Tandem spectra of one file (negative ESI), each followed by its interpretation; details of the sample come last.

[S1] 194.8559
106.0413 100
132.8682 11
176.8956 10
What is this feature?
Reads as inorganic or metal-containing ion. A better scan would help confirm this. The spectrum may be mixed. Eluted at 1197 s. CE 77.

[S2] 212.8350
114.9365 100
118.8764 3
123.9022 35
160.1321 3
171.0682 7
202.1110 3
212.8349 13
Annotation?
Reads as inorganic or metal-containing ion. Eluted at 1200 s. CE 77.

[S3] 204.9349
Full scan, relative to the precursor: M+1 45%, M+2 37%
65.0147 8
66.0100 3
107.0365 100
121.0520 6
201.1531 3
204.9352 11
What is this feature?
No confident match or formula. Eluted at 1178 s. CE 77.

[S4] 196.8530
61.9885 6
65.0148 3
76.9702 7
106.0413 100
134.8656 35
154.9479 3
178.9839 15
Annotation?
Reads as inorganic or metal-containing ion. The spectrum may be mixed. Eluted at 1197 s. CE 77.

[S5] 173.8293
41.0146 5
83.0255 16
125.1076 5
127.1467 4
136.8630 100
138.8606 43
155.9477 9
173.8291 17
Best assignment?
Reads as inorganic or metal-containing ion. Eluted at 1192 s. CE 77.

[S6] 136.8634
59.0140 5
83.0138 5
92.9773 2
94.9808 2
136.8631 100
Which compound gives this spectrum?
Reads as inorganic or metal-containing ion. A better scan would help confirm this. The spectrum may be mixed. Eluted at 1186 s. CE 77.

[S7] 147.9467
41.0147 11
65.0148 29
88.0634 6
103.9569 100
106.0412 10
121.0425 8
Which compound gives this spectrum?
Reads as inorganic or metal-containing ion. Eluted at 1178 s. CE 77.

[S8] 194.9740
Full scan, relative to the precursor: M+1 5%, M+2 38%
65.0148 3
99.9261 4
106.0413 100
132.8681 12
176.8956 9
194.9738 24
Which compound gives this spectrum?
Reads as inorganic or metal-containing ion. A better scan would help confirm this. Eluted at 1179 s. CE 77.

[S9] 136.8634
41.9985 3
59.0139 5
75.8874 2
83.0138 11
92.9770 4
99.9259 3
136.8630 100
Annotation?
Reads as inorganic or metal-containing ion. A better scan would help confirm this. Eluted at 1153 s. CE 77.

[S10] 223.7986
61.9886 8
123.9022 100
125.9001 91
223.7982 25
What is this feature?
Reads as inorganic or metal-containing ion. A better scan would help confirm this. Eluted at 1188 s. CE 77.

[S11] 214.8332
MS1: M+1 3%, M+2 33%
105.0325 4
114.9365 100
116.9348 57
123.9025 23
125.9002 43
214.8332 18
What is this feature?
Reads as inorganic or metal-containing ion. Eluted at 1160 s. CE 77.

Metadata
Acquired on: Thermo Orbitrap Exploris 240
Run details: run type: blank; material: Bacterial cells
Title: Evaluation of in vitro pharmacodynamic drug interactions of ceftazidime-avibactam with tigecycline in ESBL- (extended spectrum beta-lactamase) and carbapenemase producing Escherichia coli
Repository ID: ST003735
